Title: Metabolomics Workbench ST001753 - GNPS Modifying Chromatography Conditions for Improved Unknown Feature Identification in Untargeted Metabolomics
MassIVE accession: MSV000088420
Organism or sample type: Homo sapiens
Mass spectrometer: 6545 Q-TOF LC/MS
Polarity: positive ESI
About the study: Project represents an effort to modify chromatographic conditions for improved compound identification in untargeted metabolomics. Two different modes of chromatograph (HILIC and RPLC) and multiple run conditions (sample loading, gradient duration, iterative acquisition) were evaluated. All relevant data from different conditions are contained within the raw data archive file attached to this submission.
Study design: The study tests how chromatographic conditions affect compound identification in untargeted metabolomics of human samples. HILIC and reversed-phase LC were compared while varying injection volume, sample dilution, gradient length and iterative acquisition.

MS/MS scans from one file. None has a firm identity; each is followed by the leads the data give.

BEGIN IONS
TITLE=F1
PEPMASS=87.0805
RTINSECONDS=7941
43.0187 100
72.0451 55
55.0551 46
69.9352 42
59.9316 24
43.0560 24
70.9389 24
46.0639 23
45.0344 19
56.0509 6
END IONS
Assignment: Ion formula C5H11O+; adduct and structure open. A better scan would help confirm this. Some main peaks are unassigned, so the spectrum may be mixed.

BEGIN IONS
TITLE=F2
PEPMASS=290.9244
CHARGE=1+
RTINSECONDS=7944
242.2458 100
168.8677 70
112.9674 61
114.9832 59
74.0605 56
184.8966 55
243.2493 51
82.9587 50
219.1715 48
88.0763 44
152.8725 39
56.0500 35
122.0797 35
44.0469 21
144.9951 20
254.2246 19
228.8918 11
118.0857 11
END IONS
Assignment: Small ions: 88.0763 C4H10NO+, 74.0605 C3H8NO+, 56.0500 C3H6N+. No formula scored well. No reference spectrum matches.

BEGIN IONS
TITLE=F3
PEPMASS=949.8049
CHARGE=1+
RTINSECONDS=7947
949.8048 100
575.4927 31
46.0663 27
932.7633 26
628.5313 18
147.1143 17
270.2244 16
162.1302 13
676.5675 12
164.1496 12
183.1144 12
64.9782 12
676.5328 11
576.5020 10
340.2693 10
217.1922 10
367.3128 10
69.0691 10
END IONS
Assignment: Small ions: 69.0691 C5H9+, 46.0663 C2H8N+. No formula scored well. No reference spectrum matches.

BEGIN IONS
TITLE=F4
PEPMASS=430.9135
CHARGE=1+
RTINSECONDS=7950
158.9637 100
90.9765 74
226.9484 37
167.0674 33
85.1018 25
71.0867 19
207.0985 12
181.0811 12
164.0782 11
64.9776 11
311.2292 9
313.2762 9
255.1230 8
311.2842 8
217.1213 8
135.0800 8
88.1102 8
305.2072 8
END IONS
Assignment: Small ions: 85.1018 C6H13+, 71.0867 C5H11+. No formula scored well. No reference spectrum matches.

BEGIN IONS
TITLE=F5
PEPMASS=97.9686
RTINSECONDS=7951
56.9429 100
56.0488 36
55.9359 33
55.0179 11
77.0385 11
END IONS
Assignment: Reads as inorganic or metal-containing ion.

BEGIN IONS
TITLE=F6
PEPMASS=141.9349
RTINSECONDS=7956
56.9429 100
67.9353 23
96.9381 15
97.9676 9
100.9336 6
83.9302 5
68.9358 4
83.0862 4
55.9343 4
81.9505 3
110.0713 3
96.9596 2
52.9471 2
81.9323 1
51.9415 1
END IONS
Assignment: Reads as inorganic or metal-containing ion.

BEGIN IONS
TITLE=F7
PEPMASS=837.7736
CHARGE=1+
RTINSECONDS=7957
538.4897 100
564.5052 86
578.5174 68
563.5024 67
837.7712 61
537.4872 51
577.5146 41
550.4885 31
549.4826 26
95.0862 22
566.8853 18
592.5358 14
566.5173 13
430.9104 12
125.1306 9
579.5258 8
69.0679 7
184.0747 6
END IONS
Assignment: Small ions: 95.0862 C7H11+. No formula scored well. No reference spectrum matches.

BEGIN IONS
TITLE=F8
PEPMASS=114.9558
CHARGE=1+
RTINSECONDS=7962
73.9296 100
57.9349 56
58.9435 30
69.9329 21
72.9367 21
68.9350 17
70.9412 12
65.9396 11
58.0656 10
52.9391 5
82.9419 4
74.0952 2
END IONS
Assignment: Reads as inorganic or metal-containing ion.
